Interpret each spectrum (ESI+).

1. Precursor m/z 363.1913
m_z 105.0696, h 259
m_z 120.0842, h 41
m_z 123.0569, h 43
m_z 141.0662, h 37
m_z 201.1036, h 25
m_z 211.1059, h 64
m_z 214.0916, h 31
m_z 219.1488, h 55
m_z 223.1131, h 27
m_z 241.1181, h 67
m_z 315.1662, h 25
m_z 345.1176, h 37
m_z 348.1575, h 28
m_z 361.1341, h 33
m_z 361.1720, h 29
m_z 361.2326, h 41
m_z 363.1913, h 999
Ion formula probably C19H27N2O5+. RT 2.7 min.
Peak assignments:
105.0696 = C8H9+
141.0662 = C6H9N2O2+
219.1488 = C13H19N2O+
223.1131 = C16H15O+
241.1181 = C11H17N2O4+
363.1913 = precursor

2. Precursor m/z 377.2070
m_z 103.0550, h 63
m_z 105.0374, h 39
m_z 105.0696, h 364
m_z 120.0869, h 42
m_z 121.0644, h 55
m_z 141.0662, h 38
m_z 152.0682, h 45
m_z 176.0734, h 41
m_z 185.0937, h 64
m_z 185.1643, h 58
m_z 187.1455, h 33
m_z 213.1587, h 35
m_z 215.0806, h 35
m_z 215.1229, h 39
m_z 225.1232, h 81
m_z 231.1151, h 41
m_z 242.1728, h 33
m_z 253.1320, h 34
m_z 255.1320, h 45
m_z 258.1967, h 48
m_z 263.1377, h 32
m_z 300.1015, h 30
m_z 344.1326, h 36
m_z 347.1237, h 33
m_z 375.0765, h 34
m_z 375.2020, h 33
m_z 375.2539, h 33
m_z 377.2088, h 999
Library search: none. Tentative formulas, best first: C20H29N2O5+, score 0.17. Low-mass fragments fit 105.0696 C8H9+, 103.0550 C8H7+. RT 2.7 min.

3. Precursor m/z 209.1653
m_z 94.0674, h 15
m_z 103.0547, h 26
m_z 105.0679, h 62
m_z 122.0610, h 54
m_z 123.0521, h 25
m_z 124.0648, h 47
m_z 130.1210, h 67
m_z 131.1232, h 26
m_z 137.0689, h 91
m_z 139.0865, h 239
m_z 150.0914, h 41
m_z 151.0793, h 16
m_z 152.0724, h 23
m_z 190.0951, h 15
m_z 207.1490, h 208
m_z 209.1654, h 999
Ion formula probably C12H21N2O+. This scan alone may not settle the call. RT 2.8 min.

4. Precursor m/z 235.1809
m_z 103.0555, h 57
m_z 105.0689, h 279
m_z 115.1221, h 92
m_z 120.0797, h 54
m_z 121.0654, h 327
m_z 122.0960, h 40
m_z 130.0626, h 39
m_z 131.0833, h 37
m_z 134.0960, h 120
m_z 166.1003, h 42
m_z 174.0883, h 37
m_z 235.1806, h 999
Ion C14H23N2O+, likely [M+H]+ of C14H22N2O; structure open. RT 2.8 min.
Peak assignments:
105.0689 = C8H9+
115.1221 = C6H15N2+
120.0797 = C8H10N+
121.0654 = C8H9O+
122.0960 = C8H12N+
134.0960 = C9H12N+
235.1806 = precursor

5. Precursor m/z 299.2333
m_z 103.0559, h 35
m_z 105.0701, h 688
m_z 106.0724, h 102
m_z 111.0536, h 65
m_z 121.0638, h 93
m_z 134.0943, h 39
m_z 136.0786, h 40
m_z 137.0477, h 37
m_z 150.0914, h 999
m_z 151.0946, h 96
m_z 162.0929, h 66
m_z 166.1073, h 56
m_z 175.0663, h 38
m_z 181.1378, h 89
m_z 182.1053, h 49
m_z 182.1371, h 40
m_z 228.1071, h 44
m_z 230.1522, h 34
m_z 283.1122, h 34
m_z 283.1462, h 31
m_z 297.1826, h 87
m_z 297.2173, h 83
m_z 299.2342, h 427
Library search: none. Tentative formulas, best first: C16H31N2O3+, score 0.33. Low-mass fragments fit 105.0701 C8H9+. RT 2.8 min.

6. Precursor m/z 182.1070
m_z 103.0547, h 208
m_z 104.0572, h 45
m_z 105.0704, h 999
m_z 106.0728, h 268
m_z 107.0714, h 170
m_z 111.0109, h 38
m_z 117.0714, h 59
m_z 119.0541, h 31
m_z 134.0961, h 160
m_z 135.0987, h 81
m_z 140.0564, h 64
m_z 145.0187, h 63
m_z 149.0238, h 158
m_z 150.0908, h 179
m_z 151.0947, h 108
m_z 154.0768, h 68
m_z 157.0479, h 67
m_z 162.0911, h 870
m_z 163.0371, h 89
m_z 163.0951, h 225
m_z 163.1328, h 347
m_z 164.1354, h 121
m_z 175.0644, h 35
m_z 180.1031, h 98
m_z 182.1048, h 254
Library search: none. Formula: undetermined. Low-mass fragments fit 105.0704 C8H9+, 103.0547 C8H7+. RT 2.8 min.

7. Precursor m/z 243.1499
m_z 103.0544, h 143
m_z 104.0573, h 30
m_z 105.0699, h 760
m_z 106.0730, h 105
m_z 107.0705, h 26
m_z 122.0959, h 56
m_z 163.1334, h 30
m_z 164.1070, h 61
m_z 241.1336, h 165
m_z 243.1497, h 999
Ion C15H19N2O+, likely [M+H]+ of C15H18N2O; structure open. RT 2.8 min.
Peak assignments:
103.0544 = C8H7+
105.0699 = C8H9+
122.0959 = C8H12N+
164.1070 = C10H14NO+ loss of C5H5N
243.1497 = precursor

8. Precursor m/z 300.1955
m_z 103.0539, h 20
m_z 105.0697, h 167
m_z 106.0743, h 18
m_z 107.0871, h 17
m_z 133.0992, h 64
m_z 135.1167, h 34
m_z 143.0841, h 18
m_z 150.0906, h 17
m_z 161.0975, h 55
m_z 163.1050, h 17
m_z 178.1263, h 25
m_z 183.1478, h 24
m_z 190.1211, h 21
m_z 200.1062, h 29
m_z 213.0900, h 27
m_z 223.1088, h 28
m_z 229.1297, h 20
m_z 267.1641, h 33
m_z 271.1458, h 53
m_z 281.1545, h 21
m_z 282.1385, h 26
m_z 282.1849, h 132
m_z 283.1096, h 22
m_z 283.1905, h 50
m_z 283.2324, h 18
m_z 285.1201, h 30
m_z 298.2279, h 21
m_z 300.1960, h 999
Ion C19H26NO2+, likely [M+H]+ of C19H25NO2; structure open. RT 2.8 min.

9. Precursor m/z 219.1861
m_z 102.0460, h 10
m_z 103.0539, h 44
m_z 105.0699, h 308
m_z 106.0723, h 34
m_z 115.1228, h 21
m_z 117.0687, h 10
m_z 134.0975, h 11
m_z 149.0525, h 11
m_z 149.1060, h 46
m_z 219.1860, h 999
Ion C14H23N2+, likely [M+H]+ of C14H22N2; structure open. This scan alone may not settle the call. RT 2.9 min.
Peak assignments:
103.0539 = C8H7+
105.0699 = C8H9+
115.1228 = C6H15N2+
219.1860 = precursor
Candidates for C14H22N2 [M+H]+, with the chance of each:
2-(1,3-dihydroisoindol-2-yl)-N,N-diethylethanamine, CCN(CC)CCN1Cc2ccccc2C1: 7%
1-ethyl-4-[(4-methylphenyl)methyl]piperazine, CCN1CCN(Cc2ccc(C)cc2)CC1: 3%
other: 90%

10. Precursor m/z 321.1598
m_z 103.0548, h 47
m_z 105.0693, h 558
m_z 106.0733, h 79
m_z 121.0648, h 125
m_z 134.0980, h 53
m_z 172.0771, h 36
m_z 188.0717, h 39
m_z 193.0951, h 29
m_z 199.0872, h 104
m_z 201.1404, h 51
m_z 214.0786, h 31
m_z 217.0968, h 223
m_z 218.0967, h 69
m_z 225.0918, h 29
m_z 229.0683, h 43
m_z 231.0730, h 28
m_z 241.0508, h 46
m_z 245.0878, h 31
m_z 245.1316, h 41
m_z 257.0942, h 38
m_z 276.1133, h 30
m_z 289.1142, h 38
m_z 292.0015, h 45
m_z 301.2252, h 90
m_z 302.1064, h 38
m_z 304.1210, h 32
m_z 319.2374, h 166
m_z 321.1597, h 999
Ion C20H21N2O2+, likely [M+H]+ of C20H20N2O2; structure open. RT 2.9 min.
Peak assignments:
103.0548 = C8H7+
105.0693 = C8H9+
121.0648 = C8H9O+
188.0717 = C11H10NO2+
199.0872 = C12H11N2O+
217.0968 = C12H13N2O2+
218.0967 = C16H12N+
225.0918 = C15H13O2+ loss of C5H8N2
245.1316 = C19H17+ loss of CH4N2O2
257.0942 = C19H13O+ loss of CH8N2O
321.1597 = precursor

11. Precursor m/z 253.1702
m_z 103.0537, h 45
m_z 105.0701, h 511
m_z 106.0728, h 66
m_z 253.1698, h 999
Ion C17H21N2+, likely [M+H]+ of C17H20N2; structure open. RT 2.9 min.
Peak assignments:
103.0537 = C8H7+
105.0701 = C8H9+
253.1698 = precursor

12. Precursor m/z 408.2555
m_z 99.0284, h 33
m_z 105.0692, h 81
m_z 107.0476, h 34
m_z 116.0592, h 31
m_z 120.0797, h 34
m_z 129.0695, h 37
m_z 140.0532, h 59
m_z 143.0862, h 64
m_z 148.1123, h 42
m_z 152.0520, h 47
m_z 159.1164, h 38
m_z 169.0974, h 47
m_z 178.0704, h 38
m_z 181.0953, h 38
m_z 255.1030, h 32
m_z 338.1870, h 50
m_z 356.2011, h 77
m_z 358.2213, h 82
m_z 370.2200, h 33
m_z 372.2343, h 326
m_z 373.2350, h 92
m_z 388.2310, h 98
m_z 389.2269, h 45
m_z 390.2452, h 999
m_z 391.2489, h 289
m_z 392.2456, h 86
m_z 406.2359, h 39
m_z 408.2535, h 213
Ion formula probably C23H38NO3S+. RT 2.9 min.
Peak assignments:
105.0692 = C8H9+
140.0532 = C7H10NS+
143.0862 = C11H11+
148.1123 = C10H14N+
152.0520 = C8H10NS+
358.2213 = C22H32NOS+ loss of CH6O2
372.2343 = C23H34NOS+ loss of 2 H2O
390.2452 = C23H36NO2S+ loss of H2O
408.2535 = precursor

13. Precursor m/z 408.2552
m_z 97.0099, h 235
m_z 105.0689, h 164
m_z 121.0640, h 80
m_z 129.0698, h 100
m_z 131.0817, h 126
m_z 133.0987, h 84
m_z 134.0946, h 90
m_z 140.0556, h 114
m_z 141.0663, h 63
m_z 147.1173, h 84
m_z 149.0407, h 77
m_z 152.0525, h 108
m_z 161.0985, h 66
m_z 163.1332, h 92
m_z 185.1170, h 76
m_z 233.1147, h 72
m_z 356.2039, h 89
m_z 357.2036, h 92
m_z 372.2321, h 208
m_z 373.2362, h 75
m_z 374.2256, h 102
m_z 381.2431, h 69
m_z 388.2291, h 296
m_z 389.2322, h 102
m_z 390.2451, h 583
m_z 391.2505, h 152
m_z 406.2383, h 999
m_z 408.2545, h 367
Ion formula probably C26H34NO3+. RT 3.0 min.

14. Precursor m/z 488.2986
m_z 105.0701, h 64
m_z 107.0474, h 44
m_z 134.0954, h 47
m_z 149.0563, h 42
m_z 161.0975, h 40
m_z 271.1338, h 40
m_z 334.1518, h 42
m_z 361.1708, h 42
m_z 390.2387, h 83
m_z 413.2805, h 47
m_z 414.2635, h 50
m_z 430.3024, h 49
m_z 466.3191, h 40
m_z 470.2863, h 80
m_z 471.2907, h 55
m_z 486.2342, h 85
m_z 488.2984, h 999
Ion formula probably C26H43NNaO6+. RT 3.1 min.
Peak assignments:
105.0701 = C8H9+
107.0474 = C5H8NaO+
134.0954 = C9H12N+
149.0563 = C7H10NaO2+
430.3024 = C25H43NaO4+•
470.2863 = C26H41NNaO5+ loss of H2O
488.2984 = precursor

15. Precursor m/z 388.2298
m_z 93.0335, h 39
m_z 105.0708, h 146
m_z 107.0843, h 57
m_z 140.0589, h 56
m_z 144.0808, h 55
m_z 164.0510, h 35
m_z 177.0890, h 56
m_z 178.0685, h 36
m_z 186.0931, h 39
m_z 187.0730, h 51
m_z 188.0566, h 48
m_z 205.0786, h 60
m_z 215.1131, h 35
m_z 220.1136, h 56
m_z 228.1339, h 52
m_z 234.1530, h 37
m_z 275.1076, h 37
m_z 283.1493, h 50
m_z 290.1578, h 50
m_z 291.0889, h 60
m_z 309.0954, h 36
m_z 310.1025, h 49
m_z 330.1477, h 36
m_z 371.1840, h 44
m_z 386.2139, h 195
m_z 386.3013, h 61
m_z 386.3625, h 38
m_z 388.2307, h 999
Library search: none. Formula: undetermined. Low-mass fragments fit 144.0808 C10H10N+, 105.0708 C8H9+. RT 3.1 min.

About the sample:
Sample origin: Cyanobacteria
Instrument: maXis
Study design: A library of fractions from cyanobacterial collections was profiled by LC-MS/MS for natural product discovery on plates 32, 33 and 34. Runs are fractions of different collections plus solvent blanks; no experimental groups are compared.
Data set: Cyanobacteria Plate 32 33 34
